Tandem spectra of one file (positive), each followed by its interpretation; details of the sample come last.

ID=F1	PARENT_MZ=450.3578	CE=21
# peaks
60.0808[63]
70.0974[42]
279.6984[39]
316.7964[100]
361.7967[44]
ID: Tentative composition C27H48NO4+. A better scan would help confirm this. Much of the strong signal is not assigned to this ion. Retention 23.5 min.

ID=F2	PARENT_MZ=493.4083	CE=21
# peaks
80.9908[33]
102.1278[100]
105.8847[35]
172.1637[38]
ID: Tentative composition C30H54NO4+. What was isolated is the M+1 isotope of that ion. Retention 23.5 min.

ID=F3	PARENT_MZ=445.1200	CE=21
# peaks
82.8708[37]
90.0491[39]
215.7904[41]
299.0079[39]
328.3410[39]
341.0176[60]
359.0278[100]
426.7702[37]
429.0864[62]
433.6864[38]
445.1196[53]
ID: Likely siloxane background ion. A better scan would help confirm this. Confidence 0.93. Retention 23.5 min.

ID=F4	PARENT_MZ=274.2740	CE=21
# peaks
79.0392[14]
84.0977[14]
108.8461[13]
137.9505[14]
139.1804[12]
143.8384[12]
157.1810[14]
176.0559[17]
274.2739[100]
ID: Tentative composition C16H36NO2+. Retention 23.5 min.

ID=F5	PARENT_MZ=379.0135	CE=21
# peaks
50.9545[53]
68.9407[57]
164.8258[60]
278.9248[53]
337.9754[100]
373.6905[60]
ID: Likely inorganic or metal-containing ion. Confidence 0.65. Retention 23.5 min.

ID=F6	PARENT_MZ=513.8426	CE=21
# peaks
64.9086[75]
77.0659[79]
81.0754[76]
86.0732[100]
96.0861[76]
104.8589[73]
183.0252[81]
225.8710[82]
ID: Likely inorganic or metal-containing ion. A better scan would help confirm this. Confidence 0.78. Retention 23.5 min.

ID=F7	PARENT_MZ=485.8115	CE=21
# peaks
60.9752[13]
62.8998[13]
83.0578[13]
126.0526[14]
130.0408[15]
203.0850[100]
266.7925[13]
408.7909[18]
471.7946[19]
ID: Likely inorganic or metal-containing ion. A better scan would help confirm this. Confidence 0.78. Retention 23.5 min.

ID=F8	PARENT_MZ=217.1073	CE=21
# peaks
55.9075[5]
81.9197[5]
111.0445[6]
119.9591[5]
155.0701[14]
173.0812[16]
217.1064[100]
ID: Tentative composition C10H17O5+. This spectrum alone may not be enough to confirm it. Confidence 0.76. Retention 23.5 min.
Candidates, with the chance of each: bis(2-hydroxyethyl) hexanedioate, O=C(CCCCC(=O)OCCO)OCCO as [M+H-H2O]+ 0.10; Lactone G (AA-DEG), O=C1CCCCC(=O)OCCOCCO1 as [M+H]+ 0.10; 6-[2-(2-hydroxyethoxy)ethoxy]-6-oxohexanoic acid, O=C(O)CCCCC(=O)OCCOCCO as [M+H-H2O]+ 0.07; other 0.73
Peak formulas, by exact mass: 111.0445: C6H7O2+ (C4H10O3 lost); 155.0701: C8H11O3+ (C2H6O2 lost); 173.0812: C8H13O4+ (C2H4O lost); 217.1064: C10H17O5+ precursor

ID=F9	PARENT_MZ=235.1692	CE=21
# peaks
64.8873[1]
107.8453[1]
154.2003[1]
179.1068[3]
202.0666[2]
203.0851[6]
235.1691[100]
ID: Tentative composition C15H23O2+. Retention 23.5 min.

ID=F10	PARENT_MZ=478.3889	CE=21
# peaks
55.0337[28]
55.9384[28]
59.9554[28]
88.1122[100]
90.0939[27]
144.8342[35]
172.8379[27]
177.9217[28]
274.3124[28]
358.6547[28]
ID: Tentative composition C29H52NO4+. Much of the strong signal is not assigned to this ion. Retention 23.5 min.

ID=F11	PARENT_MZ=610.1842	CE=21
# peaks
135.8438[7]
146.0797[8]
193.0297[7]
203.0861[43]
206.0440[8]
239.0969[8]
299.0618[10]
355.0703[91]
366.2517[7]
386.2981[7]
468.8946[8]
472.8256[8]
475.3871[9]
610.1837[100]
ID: Likely siloxane background ion. A better scan would help confirm this. Confidence 0.93. Retention 23.5 min.

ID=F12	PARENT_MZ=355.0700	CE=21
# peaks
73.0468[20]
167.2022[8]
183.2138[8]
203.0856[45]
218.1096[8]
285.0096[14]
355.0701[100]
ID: Likely siloxane background ion. Confidence 0.95. Retention 23.5 min.

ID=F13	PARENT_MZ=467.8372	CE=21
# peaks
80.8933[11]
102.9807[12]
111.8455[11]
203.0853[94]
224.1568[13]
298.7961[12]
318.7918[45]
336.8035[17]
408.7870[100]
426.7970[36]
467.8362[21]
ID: Likely inorganic or metal-containing ion. Confidence 0.80. Retention 23.5 min.

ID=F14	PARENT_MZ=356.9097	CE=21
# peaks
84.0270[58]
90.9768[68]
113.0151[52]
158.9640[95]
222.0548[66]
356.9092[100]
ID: Likely inorganic or metal-containing ion. A better scan would help confirm this. Confidence 0.78. Retention 23.5 min.

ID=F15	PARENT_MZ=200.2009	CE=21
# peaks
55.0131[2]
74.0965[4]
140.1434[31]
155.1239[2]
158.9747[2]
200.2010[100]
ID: Ion C12H26NO+, likely [M+H]+ of C12H25NO; structure open. Confidence 0.81. Retention 23.5 min.
Peak formulas, by exact mass: 74.0965: C4H12N+ (C8H14O lost); 140.1434: C9H18N+ (C3H8O lost); 200.2010: C12H26NO+ precursor

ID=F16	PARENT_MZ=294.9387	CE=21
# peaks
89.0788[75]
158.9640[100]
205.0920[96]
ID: Probably not a sample metabolite as such: salt cluster ion, C4H4O8Na5+. A better scan would help confirm this. Confidence 0.95. Retention 23.5 min.

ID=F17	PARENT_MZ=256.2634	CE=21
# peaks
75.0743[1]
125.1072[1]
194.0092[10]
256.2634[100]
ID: Tentative composition C16H34NO+. Retention 23.5 min.

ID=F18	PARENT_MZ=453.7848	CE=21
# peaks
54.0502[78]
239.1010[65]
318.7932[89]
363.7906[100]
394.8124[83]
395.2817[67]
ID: Likely inorganic or metal-containing ion. A better scan would help confirm this. Confidence 0.78. Retention 23.5 min.

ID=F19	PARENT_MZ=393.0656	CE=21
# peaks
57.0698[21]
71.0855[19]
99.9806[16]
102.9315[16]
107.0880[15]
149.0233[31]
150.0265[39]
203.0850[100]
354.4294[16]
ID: No confident formula. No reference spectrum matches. Retention 23.5 min.

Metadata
Source: Homo sapiens; human cytomegalovirus
MS platform: Thermo Orbitrap Exploris 240
Sample: method: positive mode, reversed phase C18; material: cultured primary fibroblast cells; treatment: HCMV infection with vehicle (water); time: 72 hours post infection; strain: primary human foreskin fibroblasts (HFF); dna synthesis inhibtor: H20 Time
Study: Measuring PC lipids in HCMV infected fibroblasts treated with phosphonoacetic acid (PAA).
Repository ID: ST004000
